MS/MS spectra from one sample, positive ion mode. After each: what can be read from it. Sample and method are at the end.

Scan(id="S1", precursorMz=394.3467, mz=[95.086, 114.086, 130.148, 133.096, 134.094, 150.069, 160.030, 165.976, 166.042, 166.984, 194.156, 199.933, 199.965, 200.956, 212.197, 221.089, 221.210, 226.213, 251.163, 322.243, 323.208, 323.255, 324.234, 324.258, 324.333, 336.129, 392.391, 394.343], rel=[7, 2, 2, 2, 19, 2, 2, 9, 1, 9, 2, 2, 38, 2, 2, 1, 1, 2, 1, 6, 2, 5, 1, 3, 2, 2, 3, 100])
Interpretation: Ion formula probably C28H44N+. Retention 544 s.

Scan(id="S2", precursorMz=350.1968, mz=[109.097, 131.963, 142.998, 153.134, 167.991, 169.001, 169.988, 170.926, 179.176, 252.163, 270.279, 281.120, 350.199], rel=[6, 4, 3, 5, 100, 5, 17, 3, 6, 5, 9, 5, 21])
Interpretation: Ion formula probably C20H32NS2+. A better scan would help confirm this. Retention 546 s.

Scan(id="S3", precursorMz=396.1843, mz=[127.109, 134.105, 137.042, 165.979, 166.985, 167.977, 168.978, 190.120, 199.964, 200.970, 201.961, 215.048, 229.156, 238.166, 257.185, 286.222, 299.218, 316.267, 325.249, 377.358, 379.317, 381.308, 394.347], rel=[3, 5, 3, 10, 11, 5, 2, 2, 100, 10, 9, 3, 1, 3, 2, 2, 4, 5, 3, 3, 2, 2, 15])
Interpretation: Ion formula probably C21H34NS3+. A better scan would help confirm this. Retention 546 s.

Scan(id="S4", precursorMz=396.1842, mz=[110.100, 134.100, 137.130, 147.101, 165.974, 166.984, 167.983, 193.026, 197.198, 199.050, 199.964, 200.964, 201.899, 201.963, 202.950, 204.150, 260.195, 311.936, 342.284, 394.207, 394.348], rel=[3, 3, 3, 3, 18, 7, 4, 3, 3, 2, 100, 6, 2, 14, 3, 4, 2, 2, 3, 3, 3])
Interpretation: Ion formula probably C21H34NS3+. A better scan would help confirm this. Retention 548 s.

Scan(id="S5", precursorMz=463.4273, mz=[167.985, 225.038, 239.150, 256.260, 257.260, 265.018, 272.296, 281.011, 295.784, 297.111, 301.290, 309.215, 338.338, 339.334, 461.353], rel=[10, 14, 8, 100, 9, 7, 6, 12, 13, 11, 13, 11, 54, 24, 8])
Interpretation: Ion formula probably C29H55N2O2+. A better scan would help confirm this. Much of the strong signal is not assigned to this ion. Retention 550 s.

Scan(id="S6", precursorMz=366.3724, mz=[95.077, 98.108, 100.109, 109.004, 109.098, 136.022, 153.122, 167.990, 199.962, 228.206, 235.250, 254.859, 282.274, 284.210, 284.293, 285.298, 288.217, 291.021, 309.220, 360.720, 364.259, 364.443, 366.375], rel=[4, 3, 2, 4, 3, 3, 3, 7, 4, 1, 5, 2, 4, 2, 100, 11, 2, 3, 3, 2, 3, 2, 36], assignment=["", "", "", "", "", "", "", "", "", "", "", "", "", "", "C18H38NO+ (C6H10 lost)", "", "", "", "", "", "", "", "C24H48NO+ (precursor)"])
Interpretation: Ion formula probably C24H48NO+. Estimated probability 0.81. Retention 551 s.
Candidates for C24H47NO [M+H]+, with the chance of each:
N-cyclohexyloctadecanamide, CCCCCCCCCCCCCCCCCC(=O)NC1CCCCC1 (0.09)
N-(3-ethylcyclobutyl)octadecanamide, CCCCCCCCCCCCCCCCCC(=O)NC1CC(CC)C1 (0.04)
none of these (0.87)

Scan(id="S7", precursorMz=366.3727, mz=[102.092, 109.103, 121.099, 125.100, 130.121, 158.190, 166.076, 167.993, 168.082, 172.149, 201.136, 240.254, 284.292, 285.301, 286.261, 286.295, 312.280, 312.328, 364.363, 366.373], rel=[8, 8, 4, 5, 2, 6, 5, 15, 5, 4, 2, 4, 100, 21, 4, 4, 4, 8, 5, 40], assignment=["C5H12NO+", "", "", "", "", "C10H24N+", "", "", "", "", "", "", "C18H38NO+ (C6H10 lost)", "", "", "", "", "C20H42NO+ (C4H6 lost)", "", "C24H48NO+ (precursor)"])
Interpretation: [M+H]+ of C24H47NO; probably N-cyclohexyloctadecanamide, CCCCCCCCCCCCCCCCCC(=O)NC1CCCCC1 or a near isomer. A better scan would help confirm this. Estimated probability 0.73. Retention 552 s.
Candidates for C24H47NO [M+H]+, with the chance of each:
N-cyclohexyloctadecanamide, CCCCCCCCCCCCCCCCCC(=O)NC1CCCCC1 (0.73)
none of these (0.27)

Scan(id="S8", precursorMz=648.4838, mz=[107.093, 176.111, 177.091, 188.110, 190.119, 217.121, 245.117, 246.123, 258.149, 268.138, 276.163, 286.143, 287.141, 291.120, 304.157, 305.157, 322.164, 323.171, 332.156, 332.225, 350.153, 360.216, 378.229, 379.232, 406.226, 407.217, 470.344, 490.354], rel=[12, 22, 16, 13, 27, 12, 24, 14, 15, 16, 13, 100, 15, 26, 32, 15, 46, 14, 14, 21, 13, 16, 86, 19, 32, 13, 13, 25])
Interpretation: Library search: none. Tentative formulas, best first: C35H70NO7S+ (score 0.30, explains 96%). Retention 555 s.

Scan(id="S9", precursorMz=633.4338, mz=[167.086, 183.210, 190.900, 197.083, 202.172, 229.191, 333.171, 335.108, 353.227, 372.133, 378.251, 409.185, 421.285, 465.218, 477.336, 501.264, 503.303, 521.307, 522.310, 522.337, 523.329, 542.436, 574.439, 575.433, 577.369, 577.643, 631.525, 633.436], rel=[3, 3, 4, 3, 3, 3, 2, 3, 3, 3, 2, 12, 4, 3, 3, 3, 3, 24, 4, 6, 9, 3, 3, 2, 3, 2, 4, 100], assignment=["C13H11+", "C13H27+", "", "", "", "", "C19H25O5+", "", "C18H34NaO5+", "", "", "C19H30NaO8+", "", "", "C32H45O3+", "", "", "C27H46NaO8+", "", "", "", "", "", "C35H59O6+ (H3NaO2 lost)", "C31H54NaO8+ (C4H8 lost)", "", "", "C35H62NaO8+ (precursor)"])
Interpretation: Ion formula probably C35H62NaO8+. Estimated probability 0.61. Retention 557 s.
Candidates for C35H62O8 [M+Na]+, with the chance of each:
CCCCCCCC1(CCCCCCC=CC2COC(C)(C)OC2(CC(=O)OC(C)(C)C)C(=O)OC(C)(C)C)OCCO1 (0.20)
CC(C)CCCCC1(CCCCCCC=CC2COC(C)(C)OC2(CC(=O)OC(C)(C)C)C(=O)OC(C)(C)C)OCCO1 (0.10)
none of these (0.70)

Scan(id="S10", precursorMz=684.6492, mz=[99.076, 119.085, 149.122, 201.165, 211.200, 252.284, 253.266, 259.155, 264.235, 264.271, 265.259, 281.047, 281.169, 282.277, 283.274, 285.051, 300.285, 301.288, 302.296, 318.303, 357.224, 366.360, 384.388, 392.375, 648.636, 649.661, 666.635, 667.657], rel=[5, 8, 6, 6, 6, 6, 6, 6, 6, 24, 28, 5, 6, 100, 7, 6, 38, 23, 6, 9, 6, 7, 7, 6, 19, 8, 53, 34], assignment=["", "C9H11+", "", "C15H21+", "", "", "", "", "", "", "", "", "", "C18H36NO+", "", "", "", "C22H37+", "", "", "", "", "", "", "", "", "C42H84NO4+ (H2O lost)", ""])
Interpretation: Probably Cer 42:0;O4, C42H85NO5, as [M+H]+. Estimated probability 0.75. Retention 564 s.

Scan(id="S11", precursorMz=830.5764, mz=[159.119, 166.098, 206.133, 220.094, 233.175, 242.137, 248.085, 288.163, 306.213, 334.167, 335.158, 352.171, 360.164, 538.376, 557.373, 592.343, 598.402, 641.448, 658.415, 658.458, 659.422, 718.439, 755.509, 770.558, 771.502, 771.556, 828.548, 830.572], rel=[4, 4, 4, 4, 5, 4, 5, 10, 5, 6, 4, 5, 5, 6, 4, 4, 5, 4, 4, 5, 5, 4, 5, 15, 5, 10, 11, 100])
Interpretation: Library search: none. No confident formula. Mass differences fit C3H9N to 771.502, C2H4O2 to 770.558. Retention 564 s.

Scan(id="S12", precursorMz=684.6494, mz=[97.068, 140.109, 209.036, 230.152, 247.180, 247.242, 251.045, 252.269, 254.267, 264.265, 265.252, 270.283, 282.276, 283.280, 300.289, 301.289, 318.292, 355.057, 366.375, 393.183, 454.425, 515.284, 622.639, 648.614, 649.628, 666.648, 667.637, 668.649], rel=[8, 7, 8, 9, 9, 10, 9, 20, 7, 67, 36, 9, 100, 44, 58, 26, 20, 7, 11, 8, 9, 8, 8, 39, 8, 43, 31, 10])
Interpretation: Composition C42H86NO5+; not identified further. Much of the strong signal is not assigned to this ion. Retention 564 s.

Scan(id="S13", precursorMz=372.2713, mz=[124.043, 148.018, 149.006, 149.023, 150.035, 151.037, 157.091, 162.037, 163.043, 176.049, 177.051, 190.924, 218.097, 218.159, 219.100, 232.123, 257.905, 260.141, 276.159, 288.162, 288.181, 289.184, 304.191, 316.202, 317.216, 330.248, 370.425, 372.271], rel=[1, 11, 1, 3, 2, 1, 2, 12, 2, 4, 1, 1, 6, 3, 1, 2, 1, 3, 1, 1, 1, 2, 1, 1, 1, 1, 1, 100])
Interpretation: Ion formula probably C24H38NS+. Retention 565 s.

Scan(id="S14", precursorMz=647.4510, mz=[107.046, 165.063, 167.069, 179.101, 191.152, 193.048, 194.124, 195.064, 211.057, 213.073, 215.045, 223.161, 277.122, 304.153, 322.183, 347.199, 365.144, 391.259, 423.198, 474.299, 475.299, 476.300, 477.323, 535.327, 536.327, 537.340, 587.432, 647.449], rel=[7, 8, 6, 7, 10, 13, 8, 12, 42, 36, 9, 6, 7, 8, 6, 5, 8, 7, 12, 13, 14, 7, 8, 13, 10, 12, 26, 100], assignment=["C5H8NaO+", "", "C9H11O3+", "", "", "", "", "", "C8H12NaO5+", "C8H14NaO5+", "", "", "C19H17O2+", "", "", "", "", "", "C20H32NaO8+", "", "C26H44NaO6+", "", "C28H45O6+", "C28H48NaO8+", "", "", "C36H59O6+ (H5NaO2 lost)", "C36H64NaO8+ (precursor)"])
Interpretation: Ion C36H64NaO8+, likely [M+Na]+ of C36H64O8; structure open. A better scan would help confirm this. Estimated probability 0.80. Retention 566 s.

Scan(id="S15", precursorMz=366.3729, mz=[111.082, 168.996, 169.986, 187.125, 199.970, 207.024, 240.241, 242.260, 266.271, 267.106, 284.294, 285.293, 286.021, 306.059, 311.169, 311.237, 312.322, 323.235, 326.324, 328.202, 347.171], rel=[8, 9, 9, 7, 7, 9, 6, 11, 9, 10, 100, 15, 5, 10, 9, 4, 7, 6, 9, 9, 9], assignment=["", "", "", "", "", "", "", "", "", "", "C18H38NO+ (C6H10 lost)", "", "", "", "", "", "", "", "", "", ""])
Interpretation: Ion formula probably C24H48NO+. Estimated probability 0.71. Retention 568 s.

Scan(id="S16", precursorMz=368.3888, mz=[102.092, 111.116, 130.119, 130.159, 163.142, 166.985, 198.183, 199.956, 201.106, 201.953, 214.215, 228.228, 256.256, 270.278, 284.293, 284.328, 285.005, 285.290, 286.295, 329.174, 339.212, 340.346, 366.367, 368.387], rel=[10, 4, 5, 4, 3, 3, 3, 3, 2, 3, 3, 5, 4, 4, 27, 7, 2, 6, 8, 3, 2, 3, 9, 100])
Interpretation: Ion formula probably C24H50NO+. Retention 570 s.

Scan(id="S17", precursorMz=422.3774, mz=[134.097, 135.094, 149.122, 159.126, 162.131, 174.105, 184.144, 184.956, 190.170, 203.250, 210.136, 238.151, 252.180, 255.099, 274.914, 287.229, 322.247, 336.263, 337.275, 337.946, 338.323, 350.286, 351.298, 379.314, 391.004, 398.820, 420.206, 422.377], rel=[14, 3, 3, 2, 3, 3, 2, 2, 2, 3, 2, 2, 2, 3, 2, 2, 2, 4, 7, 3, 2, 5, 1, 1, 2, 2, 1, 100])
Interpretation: Ion formula probably C30H48N+. Retention 575 s.

Scan(id="S18", precursorMz=636.5181, mz=[147.113, 147.903, 149.097, 150.091, 158.072, 159.114, 163.115, 164.106, 165.118, 190.122, 192.137, 218.114, 236.120, 237.129, 262.113, 264.121, 265.128, 303.101, 310.313, 326.272, 327.078, 327.130, 327.343, 453.209, 579.356, 579.409, 589.296, 633.483], rel=[8, 8, 7, 13, 7, 7, 21, 8, 6, 11, 54, 12, 8, 13, 10, 100, 18, 6, 7, 7, 13, 7, 11, 18, 37, 7, 7, 6], assignment=["", "", "C10H13O+", "C9H12NO+", "", "", "", "C10H14NO+", "", "C12H16NO+", "C12H18NO+", "", "", "C17H17O+", "", "C14H18NO4+", "", "", "", "", "", "", "", "", "", "", "", ""])
Interpretation: Ion formula probably C38H70NO6+. Estimated probability 0.58. Retention 575 s.

Scan(id="S19", precursorMz=593.5969, mz=[140.072, 167.989, 173.083, 173.141, 213.054, 239.090, 262.178, 277.224, 281.041, 282.275, 309.326, 310.310, 311.312, 312.304, 327.278, 327.333, 327.962, 348.286, 354.245, 423.126, 493.872, 495.410, 506.251, 532.393, 543.354, 548.125, 591.470, 593.593], rel=[5, 8, 4, 7, 5, 4, 5, 7, 4, 5, 35, 100, 32, 7, 5, 20, 4, 6, 5, 7, 4, 4, 5, 6, 5, 5, 9, 4], assignment=["", "", "", "", "", "", "", "", "", "", "C20H41N2+", "C20H40NO+", "", "", "", "C20H43N2O+", "", "", "", "", "", "", "", "", "", "", "", "C38H77N2O2+ (precursor)"])
Interpretation: Ion C38H77N2O2+, likely [M+H]+ of C38H76N2O2; structure open. Class: Fatty Acyls. Estimated probability 0.83. Retention 578 s.
Candidates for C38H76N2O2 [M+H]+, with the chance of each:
CCCCCCCCCCCCCCCCCC(=O)NCCNC(=O)CCCCCCCCCCCCCCCCC (0.48)
CC(C)CCCCCCCCCCCCCCC(=O)NCCNC(=O)CCCCCCCCCCCCCCC(C)C (0.05)
none of these (0.47)

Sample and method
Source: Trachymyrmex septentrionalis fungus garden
Instrument: maXis
Preparation in this study: Fungus garden extracted with DCM:MeOH 2:1; UPLC on Kinetex 1.7 um C18 column (50x2.1 mm) with maXis Q-TOF (Bruker) ESI MS/MS.
This injection: method: C18 UHPLC, maXis Q-TOF ESI; material: fungus garden; extract: DCM:MeOH 2:1
Title: 20180213 NSF FGA metadata MassIVE
